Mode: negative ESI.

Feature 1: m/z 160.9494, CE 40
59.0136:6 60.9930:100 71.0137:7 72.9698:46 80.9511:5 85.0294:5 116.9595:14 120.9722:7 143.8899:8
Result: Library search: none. No formula scored well. Neutral losses: CO2 to 116.9595. Observed at 17.0 min.

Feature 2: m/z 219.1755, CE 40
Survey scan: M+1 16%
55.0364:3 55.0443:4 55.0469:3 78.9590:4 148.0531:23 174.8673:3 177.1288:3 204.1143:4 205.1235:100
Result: Ion formula probably C15H23O-. Some main peaks are unassigned, so the spectrum may be mixed. Observed at 17.0 min.

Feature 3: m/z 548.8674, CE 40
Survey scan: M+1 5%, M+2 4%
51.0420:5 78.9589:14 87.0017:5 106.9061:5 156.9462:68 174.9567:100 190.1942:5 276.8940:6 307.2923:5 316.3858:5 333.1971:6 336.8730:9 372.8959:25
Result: Reads as inorganic or metal-containing ion. Observed at 17.0 min.

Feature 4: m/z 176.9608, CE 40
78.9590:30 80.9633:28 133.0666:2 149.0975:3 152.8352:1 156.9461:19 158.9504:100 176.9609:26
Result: Reads as inorganic or metal-containing ion. Observed at 17.0 min.

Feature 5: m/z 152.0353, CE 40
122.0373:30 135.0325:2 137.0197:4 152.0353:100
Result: C7H6NO3-; most likely C7H7NO3 as [M-H]-. No structure assigned. Observed at 17.0 min.

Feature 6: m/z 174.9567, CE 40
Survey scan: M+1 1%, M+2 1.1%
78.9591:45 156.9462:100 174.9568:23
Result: Likely Medronic acid, O=P(O)(O)CP(=O)(O)O (CH6O6P2, [M-H]-). Observed at 17.0 min.
Peak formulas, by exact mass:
m/z 78.9591 O3P- metaphosphate
m/z 156.9462 CH3O5P2- loss of H2O
m/z 174.9568 precursor
Possible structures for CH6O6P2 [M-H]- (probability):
Medronic acid, O=P(O)(O)CP(=O)(O)O (0.81)
none of these (0.19)

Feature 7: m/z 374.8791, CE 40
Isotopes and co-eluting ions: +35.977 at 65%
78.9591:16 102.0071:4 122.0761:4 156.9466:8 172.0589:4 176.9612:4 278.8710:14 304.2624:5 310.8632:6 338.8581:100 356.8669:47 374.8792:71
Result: Reads as inorganic or metal-containing ion. Observed at 17.0 min.

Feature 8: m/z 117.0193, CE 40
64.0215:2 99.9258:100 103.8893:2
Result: Ion formula C4H5O4-; adduct and structure open. The spectrum may be mixed. Observed at 17.1 min.

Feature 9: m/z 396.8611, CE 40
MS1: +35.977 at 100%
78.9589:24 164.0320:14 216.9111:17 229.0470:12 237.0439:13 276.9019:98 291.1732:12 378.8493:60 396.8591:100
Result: Reads as inorganic or metal-containing ion. Observed at 17.1 min.

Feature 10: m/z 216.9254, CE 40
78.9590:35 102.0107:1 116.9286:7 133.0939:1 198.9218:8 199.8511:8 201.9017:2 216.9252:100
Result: Reads as inorganic or metal-containing ion. Observed at 17.1 min.

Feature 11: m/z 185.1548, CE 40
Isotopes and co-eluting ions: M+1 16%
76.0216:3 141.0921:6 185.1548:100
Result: Ion formula probably C11H21O2-. A better scan would help confirm this. Observed at 17.1 min.
Peak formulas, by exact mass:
m/z 141.0921 C8H13O2- loss of C3H8
m/z 185.1548 precursor

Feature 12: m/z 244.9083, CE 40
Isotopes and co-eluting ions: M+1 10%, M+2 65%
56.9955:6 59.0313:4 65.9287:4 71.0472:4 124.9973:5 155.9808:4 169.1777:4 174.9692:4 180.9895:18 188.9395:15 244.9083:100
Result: Ion formula probably C8Cl3N2O-. Observed at 17.1 min.

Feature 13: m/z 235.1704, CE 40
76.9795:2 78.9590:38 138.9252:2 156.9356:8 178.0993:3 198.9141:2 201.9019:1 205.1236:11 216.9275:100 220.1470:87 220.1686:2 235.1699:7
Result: Ion formula C15H23O2-; adduct and structure open. The spectrum may be mixed. Observed at 17.1 min.

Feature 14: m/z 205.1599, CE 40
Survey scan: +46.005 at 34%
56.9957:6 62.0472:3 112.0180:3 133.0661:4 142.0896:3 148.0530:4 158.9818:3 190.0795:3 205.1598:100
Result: Ion formula probably C14H21O-. A better scan would help confirm this. Observed at 17.1 min.

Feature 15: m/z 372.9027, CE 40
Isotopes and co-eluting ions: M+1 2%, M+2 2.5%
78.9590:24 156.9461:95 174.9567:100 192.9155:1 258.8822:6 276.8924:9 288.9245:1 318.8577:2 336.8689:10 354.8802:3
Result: Reads as inorganic or metal-containing ion. Observed at 17.1 min.

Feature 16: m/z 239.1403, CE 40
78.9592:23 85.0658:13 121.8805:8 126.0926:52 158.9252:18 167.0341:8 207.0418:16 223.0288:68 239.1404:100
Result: Ion formula probably C12H19N2O3-. The spectrum may be mixed. Observed at 17.1 min.

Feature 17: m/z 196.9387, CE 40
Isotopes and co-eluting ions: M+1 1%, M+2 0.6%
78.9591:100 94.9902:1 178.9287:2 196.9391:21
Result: Reads as inorganic or metal-containing ion. Observed at 17.1 min.

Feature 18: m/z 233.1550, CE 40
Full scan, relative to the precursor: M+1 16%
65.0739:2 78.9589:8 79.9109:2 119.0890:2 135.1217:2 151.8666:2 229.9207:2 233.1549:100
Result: Ion formula probably C15H21O2-. A better scan would help confirm this. Observed at 17.1 min.

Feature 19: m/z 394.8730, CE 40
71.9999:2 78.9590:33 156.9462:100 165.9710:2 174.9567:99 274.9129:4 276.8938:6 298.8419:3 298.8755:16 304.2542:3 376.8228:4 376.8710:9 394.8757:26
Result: Reads as inorganic or metal-containing ion. The spectrum may be mixed. Observed at 17.1 min.

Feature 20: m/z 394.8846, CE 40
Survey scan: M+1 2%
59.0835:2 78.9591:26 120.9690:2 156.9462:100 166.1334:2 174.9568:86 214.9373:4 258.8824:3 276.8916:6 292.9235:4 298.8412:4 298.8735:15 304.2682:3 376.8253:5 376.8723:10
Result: Reads as inorganic or metal-containing ion. Observed at 17.1 min.

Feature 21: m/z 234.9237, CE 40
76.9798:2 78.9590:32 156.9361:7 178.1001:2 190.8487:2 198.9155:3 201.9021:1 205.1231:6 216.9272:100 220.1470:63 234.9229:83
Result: Reads as inorganic or metal-containing ion. The spectrum may be mixed. Observed at 17.1 min.

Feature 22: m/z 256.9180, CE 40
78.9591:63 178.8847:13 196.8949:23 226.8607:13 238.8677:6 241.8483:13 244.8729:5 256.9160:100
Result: Reads as inorganic or metal-containing ion. Observed at 17.1 min.

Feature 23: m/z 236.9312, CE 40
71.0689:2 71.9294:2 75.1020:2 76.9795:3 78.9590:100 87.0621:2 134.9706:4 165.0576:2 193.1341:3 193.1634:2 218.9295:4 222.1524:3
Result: Reads as inorganic or metal-containing ion. The spectrum may be mixed. Observed at 17.1 min.

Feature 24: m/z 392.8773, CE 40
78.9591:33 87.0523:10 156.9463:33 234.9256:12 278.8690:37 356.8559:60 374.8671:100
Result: Reads as inorganic or metal-containing ion. Observed at 17.2 min.

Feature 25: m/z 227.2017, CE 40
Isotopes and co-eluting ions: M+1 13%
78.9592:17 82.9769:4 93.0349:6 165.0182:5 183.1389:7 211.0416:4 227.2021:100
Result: Ion formula C14H27O2-; adduct and structure open. A better scan would help confirm this. Observed at 17.2 min.

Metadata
Instrument: Thermo Q Exactive HF-X Orbitrap
Study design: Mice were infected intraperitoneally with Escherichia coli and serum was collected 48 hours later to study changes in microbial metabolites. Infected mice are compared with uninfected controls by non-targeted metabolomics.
Sample metadata: method: negative ion data-dependent MS/MS; run type: pooled QC; material: Blood (serum); chromatography: HILIC; SeQuant ZIC- pHILIC (150 x 2.1mm,5um)
Project: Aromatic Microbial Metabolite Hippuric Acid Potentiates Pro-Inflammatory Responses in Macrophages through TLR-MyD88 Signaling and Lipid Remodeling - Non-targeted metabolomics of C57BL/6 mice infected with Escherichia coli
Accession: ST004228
